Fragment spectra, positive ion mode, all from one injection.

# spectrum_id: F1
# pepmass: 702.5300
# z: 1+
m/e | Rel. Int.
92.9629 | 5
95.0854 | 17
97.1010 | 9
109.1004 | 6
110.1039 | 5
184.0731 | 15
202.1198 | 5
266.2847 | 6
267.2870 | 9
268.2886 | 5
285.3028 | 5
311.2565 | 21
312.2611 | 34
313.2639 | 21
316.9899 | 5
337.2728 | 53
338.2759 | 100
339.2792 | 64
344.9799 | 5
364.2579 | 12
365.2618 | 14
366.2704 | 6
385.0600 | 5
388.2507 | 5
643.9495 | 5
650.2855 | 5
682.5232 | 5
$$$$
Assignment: Small ions: 109.1004 C8H13+, 97.1010 C7H13+, 95.0854 C7H11+. Eluted at 56.6 min.

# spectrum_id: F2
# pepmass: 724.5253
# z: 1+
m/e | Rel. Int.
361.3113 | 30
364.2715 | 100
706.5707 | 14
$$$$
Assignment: Probably PE 36:3, C41H76NO8P, as [M+H-H2O]+. (p = 0.80). Eluted at 56.8 min.

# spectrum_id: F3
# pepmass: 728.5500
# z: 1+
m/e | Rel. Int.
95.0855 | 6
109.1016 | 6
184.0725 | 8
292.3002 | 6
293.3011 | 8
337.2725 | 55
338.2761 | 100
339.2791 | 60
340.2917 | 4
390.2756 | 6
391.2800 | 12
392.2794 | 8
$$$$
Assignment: Small ions: 109.1016 C8H13+, 95.0855 C7H11+. Eluted at 57.0 min.

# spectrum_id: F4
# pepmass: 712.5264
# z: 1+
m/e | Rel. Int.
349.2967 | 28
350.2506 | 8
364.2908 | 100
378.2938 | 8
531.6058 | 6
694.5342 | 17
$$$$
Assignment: Ion formula C40H75NO7P+; adduct and structure open. This scan alone may not settle the call. Eluted at 57.0 min.

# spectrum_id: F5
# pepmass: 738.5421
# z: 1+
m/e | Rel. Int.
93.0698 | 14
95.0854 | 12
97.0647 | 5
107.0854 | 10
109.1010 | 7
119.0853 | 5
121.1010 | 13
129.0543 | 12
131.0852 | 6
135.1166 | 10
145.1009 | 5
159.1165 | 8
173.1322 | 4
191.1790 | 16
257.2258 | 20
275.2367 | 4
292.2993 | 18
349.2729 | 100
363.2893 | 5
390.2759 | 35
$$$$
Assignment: C42H77NO7P+; most likely C42H76NO7P as [M+H]+. No structure assigned. Likely class: Glycerophospholipids. (p = 0.98). Eluted at 57.2 min.
Assigned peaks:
  390.2759 C20H41NO4P+
  363.2893 C23H39O3+
  349.2729 C22H37O3+
  292.2993 C20H38N+
  275.2367 C19H31O+
  257.2258 C19H29+
  191.1790 C14H23+
  173.1322 C13H17+
  159.1165 C12H15+
  145.1009 C11H13+
  135.1166 C10H15+
  131.0852 C10H11+
  129.0543 C6H9O3+
  121.1010 C9H13+
  119.0853 C9H11+
  109.1010 C8H13+
  107.0854 C8H11+
  97.0647 C6H9O+
  95.0854 C7H11+
  93.0698 C7H9+

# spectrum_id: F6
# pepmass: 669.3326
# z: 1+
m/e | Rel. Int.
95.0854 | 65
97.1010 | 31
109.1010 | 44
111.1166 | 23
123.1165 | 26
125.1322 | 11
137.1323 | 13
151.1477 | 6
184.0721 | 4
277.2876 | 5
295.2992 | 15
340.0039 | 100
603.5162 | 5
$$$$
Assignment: Small ions: 151.1477 C11H19+, 137.1323 C10H17+, 125.1322 C9H17+, 123.1165 C9H15+, 111.1166 C8H15+, 109.1010 C8H13+, 97.1010 C7H13+, 95.0854 C7H11+. Eluted at 57.4 min.

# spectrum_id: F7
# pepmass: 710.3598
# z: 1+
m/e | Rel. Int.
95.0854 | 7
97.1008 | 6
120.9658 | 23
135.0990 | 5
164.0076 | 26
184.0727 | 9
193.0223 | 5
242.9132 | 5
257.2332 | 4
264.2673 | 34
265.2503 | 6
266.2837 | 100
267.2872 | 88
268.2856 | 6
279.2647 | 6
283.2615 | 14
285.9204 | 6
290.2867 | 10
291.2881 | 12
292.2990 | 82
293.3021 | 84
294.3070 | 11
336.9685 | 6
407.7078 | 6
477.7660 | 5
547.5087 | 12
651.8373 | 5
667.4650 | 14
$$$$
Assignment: Small ions: 97.1008 C7H13+, 95.0854 C7H11+. Eluted at 57.5 min.

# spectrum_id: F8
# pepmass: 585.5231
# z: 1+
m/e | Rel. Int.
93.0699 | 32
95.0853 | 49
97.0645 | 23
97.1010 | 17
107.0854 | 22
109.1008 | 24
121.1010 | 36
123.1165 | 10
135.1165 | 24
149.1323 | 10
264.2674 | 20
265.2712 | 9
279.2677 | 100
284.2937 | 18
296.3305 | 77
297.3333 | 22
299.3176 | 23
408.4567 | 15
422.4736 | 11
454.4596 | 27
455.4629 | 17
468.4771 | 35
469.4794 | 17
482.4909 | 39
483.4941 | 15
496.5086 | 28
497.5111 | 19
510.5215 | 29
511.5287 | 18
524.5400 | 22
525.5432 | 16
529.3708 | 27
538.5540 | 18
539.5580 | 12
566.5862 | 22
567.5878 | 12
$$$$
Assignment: Small ions: 149.1323 C11H17+, 135.1165 C10H15+, 123.1165 C9H15+, 121.1010 C9H13+, 109.1008 C8H13+, 107.0854 C8H11+, 97.1010 C7H13+, 95.0853 C7H11+, 93.0699 C7H9+. Eluted at 57.7 min.

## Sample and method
Organism or sample type: Homo sapiens
Mass spectrometer: LTQ Orbitrap Velos
Preparation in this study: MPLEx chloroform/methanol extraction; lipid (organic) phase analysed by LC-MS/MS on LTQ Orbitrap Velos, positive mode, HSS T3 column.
Material: primary human airway epithelial cells
Method: lipidomics, positive mode, LTQ Orbitrap Velos, HSS T3 column
Extract: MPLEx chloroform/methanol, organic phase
Treatment: mock infection
Time: 36 h
Dataset: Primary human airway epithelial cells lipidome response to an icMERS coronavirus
